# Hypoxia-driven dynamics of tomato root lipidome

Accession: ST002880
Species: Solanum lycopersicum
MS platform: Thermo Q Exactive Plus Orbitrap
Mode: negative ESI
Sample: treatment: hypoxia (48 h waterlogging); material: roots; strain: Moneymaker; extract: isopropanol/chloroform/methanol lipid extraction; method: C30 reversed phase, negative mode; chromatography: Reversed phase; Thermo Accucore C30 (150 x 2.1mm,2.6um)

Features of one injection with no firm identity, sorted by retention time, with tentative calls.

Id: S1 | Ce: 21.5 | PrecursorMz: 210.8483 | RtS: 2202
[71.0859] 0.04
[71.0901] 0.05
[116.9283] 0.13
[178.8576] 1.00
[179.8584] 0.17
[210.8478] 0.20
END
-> Likely inorganic or metal-containing ion. Estimated probability 0.80.

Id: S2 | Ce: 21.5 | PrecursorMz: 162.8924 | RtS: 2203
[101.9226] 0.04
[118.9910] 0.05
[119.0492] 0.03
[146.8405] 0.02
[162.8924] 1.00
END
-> Likely inorganic or metal-containing ion. This scan alone may not settle the call. Estimated probability 0.78.

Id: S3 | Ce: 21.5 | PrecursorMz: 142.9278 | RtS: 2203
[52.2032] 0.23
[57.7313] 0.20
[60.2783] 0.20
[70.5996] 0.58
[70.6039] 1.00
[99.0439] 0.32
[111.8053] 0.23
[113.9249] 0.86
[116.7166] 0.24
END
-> Likely inorganic or metal-containing ion. This scan alone may not settle the call. Estimated probability 0.78.

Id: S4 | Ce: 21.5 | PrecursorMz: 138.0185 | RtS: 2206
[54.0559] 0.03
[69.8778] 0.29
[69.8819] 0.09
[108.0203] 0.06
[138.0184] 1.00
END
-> Likely inorganic or metal-containing ion. Estimated probability 0.80.

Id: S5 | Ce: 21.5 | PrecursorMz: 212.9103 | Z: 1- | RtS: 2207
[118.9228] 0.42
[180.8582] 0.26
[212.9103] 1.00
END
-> Likely inorganic or metal-containing ion. Estimated probability 0.80.

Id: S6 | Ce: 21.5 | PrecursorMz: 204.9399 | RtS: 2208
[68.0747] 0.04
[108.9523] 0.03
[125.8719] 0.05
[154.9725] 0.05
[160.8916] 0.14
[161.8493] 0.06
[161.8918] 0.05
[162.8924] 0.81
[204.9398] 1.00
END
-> Likely inorganic or metal-containing ion. Estimated probability 0.80.

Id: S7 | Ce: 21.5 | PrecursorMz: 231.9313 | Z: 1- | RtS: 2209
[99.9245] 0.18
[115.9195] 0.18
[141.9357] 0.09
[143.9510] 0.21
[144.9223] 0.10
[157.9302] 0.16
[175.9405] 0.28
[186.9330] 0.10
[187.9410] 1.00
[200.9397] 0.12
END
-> Likely inorganic or metal-containing ion. Estimated probability 0.80.

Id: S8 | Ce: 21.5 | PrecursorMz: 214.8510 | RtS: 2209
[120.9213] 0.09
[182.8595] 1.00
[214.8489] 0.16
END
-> Likely inorganic or metal-containing ion. This scan alone may not settle the call. Estimated probability 0.78. The spectrum may be mixed.

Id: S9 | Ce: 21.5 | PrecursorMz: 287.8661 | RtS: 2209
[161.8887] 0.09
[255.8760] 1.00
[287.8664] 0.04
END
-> Likely inorganic or metal-containing ion. This scan alone may not settle the call. Estimated probability 0.78.

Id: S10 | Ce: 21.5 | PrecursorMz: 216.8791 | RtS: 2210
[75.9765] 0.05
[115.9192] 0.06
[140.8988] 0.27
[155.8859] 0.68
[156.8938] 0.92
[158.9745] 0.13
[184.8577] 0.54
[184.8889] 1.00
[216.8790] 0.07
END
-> Likely inorganic or metal-containing ion. Estimated probability 0.80.

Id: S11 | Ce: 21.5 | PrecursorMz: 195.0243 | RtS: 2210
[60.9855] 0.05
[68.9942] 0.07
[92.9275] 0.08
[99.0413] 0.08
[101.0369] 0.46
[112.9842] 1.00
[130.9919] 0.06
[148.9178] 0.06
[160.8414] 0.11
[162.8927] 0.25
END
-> Likely inorganic or metal-containing ion. Estimated probability 0.80. The spectrum may be mixed.

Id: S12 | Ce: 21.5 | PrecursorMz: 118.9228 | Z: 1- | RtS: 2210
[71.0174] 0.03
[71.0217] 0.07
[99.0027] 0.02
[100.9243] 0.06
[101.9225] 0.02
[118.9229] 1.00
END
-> Likely inorganic or metal-containing ion. Estimated probability 0.80.

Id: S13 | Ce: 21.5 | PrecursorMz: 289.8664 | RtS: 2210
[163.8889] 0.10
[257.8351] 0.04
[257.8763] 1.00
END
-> Likely inorganic or metal-containing ion. This scan alone may not settle the call. Estimated probability 0.78.

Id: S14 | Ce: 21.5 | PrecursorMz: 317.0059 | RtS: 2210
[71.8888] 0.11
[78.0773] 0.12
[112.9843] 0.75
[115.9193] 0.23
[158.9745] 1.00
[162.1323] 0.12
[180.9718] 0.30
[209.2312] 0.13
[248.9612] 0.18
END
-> Likely inorganic or metal-containing ion. Estimated probability 0.80.

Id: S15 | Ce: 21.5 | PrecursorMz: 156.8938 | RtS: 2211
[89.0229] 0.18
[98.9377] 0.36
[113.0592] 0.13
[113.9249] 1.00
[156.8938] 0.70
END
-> Likely inorganic or metal-containing ion. Estimated probability 0.80. The spectrum may be mixed.
